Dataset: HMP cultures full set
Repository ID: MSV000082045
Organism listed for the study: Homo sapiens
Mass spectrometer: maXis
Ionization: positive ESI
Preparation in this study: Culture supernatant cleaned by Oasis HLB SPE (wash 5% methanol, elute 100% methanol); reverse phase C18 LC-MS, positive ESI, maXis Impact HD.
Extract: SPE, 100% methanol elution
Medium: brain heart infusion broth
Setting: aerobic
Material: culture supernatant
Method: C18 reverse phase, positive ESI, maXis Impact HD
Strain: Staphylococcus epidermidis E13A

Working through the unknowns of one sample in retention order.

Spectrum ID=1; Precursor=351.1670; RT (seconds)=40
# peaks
> 147.0761 <100> = C5H11N2O3+
> 120.0805 <64> = C8H10N+
> 177.1020 <49> = C10H13N2O+
> 130.0497 <45> = C5H8NO3+
> 84.0440 <20> = C4H6NO+
> 205.0990 <14>
> 267.1335 <9> = C13H19N2O4+
> 148.0771 <9>
> 266.1321 <9>
> 221.1267 <7> = C12H17N2O2+
> 158.0905 <6>
> 86.0610 <6> = C4H8NO+
> 86.0966 <5> = C5H12N+
> 256.1396 <5>
> 121.0795 <5>
> 141.1012 <5> = C7H13N2O+
> 129.1017 <5> = C6H13N2O+
> 237.0893 <5>
> 101.0700 <5> = C4H9N2O+
> 247.0138 <5>
> 333.1515 <5>
> 131.0466 <5>
> 178.1022 <4>
> 187.1101 <4>
> 294.1442 <4> = C14H20N3O4+
> 111.0912 <4> = C6H11N2+
> 81.0333 <4> = C5H5O+
> 124.0392 <4> = C6H6NO2+
END
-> [M+H]+ of C16H22N4O5; probably Gly-Phe-Gln, NCC(=O)NC(Cc1ccccc1)C(=O)NC(CCC(N)=O)C(=O)O or a near isomer. Likely class: Carboxylic acids and derivatives.
Ranked candidates for C16H22N4O5 [M+H]+: Gly-Phe-Gln, NCC(=O)NC(Cc1ccccc1)C(=O)NC(CCC(N)=O)C(=O)O, p=0.73; something else, p=0.27

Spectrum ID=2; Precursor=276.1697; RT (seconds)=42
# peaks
> 276.1711 <100> = C15H22N3O2+ (precursor)
> 259.1454 <78>
> 136.0766 <52>
> 120.0797 <41> = C8H10N+
> 116.0703 <40> = C5H10NO2+
> 91.0542 <30> = C7H7+
> 175.0866 <11> = C10H11N2O+
> 186.1286 <11> = C13H16N+
> 86.0945 <10>
> 84.0798 <9> = C5H10N+
> 147.0970 <8>
> 86.0615 <7>
> 231.1480 <6> = C14H19N2O+
> 157.1024 <5>
> 96.0428 <5>
> 189.1246 <5>
> 100.0527 <5>
> 132.1027 <4> = C6H14NO2+
> 177.0983 <4>
> 232.1596 <4>
> 260.1367 <4> = C14H18N3O2+
> 259.0996 <4>
> 129.1027 <4> = C6H13N2O+
> 175.1158 <3>
> 119.0471 <3>
> 130.0575 <3>
> 187.1263 <3>
> 212.0841 <3>
END
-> The ion is C15H22N3O2+.
Ranked candidates for C15H21N3O2 [M+H]+: 3-(4-aminobutyl)-6-benzylpiperazine-2,5-dione, NCCCCC1NC(=O)C(Cc2ccccc2)NC1=O, p=0.22; CC(C)C1(C)N=C(C(N)Cc2ccc(O)cc2)NC1=O, p=0.06; something else, p=0.72

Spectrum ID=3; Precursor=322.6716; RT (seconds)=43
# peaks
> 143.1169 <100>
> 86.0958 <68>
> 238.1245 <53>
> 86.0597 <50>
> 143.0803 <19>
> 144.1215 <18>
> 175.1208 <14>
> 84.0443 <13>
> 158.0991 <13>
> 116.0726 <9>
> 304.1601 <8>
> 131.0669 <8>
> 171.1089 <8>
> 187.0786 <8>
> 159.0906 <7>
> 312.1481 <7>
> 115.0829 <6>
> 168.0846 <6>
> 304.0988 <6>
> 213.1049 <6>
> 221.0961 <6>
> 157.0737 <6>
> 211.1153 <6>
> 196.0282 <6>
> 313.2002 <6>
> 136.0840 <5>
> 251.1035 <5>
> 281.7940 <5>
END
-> By mass alone: 86.0958 C5H12N+, 86.0597 C4H8NO+, 84.0443 C4H6NO+.

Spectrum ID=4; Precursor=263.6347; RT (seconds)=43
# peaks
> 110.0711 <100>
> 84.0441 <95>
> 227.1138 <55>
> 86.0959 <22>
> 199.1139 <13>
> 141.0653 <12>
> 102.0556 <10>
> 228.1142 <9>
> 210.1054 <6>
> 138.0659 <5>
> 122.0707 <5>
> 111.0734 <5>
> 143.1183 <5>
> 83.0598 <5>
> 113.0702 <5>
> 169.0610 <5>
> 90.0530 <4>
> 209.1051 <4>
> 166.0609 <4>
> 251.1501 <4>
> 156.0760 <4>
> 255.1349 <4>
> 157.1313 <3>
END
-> Not annotated.

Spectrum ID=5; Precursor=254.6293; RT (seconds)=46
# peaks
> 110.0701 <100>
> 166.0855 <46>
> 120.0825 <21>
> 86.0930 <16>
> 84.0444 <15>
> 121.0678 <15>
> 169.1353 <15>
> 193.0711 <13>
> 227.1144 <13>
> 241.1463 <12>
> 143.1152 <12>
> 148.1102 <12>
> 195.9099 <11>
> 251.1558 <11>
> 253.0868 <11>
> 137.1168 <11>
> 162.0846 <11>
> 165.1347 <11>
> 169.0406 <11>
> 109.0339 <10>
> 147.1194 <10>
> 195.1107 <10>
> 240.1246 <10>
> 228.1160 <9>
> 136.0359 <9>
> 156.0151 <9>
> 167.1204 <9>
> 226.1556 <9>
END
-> Not annotated.

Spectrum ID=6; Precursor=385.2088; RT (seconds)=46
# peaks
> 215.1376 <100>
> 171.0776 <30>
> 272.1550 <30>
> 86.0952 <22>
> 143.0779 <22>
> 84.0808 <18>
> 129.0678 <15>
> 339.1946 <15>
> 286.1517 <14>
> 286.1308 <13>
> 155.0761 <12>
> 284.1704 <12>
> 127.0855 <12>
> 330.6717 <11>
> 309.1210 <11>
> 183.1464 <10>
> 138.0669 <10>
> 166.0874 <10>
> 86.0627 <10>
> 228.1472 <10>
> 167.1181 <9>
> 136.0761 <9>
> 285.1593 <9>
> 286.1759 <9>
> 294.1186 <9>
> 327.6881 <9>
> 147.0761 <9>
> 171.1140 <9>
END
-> By mass alone: 167.1181 C9H15N2O+, 136.0761 C8H10NO+, 86.0952 C5H12N+, 84.0808 C5H10N+.

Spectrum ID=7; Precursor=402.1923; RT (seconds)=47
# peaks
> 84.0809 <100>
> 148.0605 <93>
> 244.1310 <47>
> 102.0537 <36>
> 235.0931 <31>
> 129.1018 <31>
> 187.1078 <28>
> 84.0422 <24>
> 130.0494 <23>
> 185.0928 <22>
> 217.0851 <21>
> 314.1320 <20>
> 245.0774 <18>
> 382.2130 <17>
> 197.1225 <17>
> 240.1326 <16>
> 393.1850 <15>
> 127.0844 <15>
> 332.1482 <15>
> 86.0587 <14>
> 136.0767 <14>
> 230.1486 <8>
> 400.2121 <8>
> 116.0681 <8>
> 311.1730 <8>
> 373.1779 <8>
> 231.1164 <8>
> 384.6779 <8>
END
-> By mass alone: 130.0494 C5H8NO3+, 102.0537 C4H8NO2+, 86.0587 C4H8NO+, 84.0809 C5H10N+.

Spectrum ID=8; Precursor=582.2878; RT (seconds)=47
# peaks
> 454.2276 <100>
> 582.2875 <83> = C25H40N7O9+ (precursor)
> 187.1099 <49>
> 455.2318 <21>
> 396.1815 <20>
> 143.0791 <17>
> 357.1778 <17>
> 226.1183 <16> = C10H16N3O3+
> 493.2399 <16> = C22H33N6O7+
> 127.0874 <15> = C6H11N2O+
> 155.0826 <11>
> 511.2440 <11>
> 227.1192 <10>
> 268.1303 <10>
> 397.1881 <9>
> 378.1780 <9>
> 358.1700 <9> = C14H24N5O6+
> 339.1707 <9> = C20H23N2O3+
> 129.0992 <7>
> 183.0746 <7>
> 86.0991 <7>
> 171.0996 <7>
> 188.1033 <7> = C7H14N3O3+
> 301.1891 <6> = C18H25N2O2+
> 88.0382 <6> = C3H6NO2+
> 141.1037 <6>
> 564.2868 <6>
> 398.1861 <5>
END
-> Ion C25H40N7O9+, likely [M+H]+ of C25H39N7O9; structure open.
Ranked candidates for C25H39N7O9 [M+H]+: CC(N)C(=O)NCC(=O)N1CCCC1C(=O)N1CC(O)CC1C(=O)NCC(=O)N1CCCC1C(=O)NC(C)C(=O)O (in silico), p=0.16; something else, p=0.84
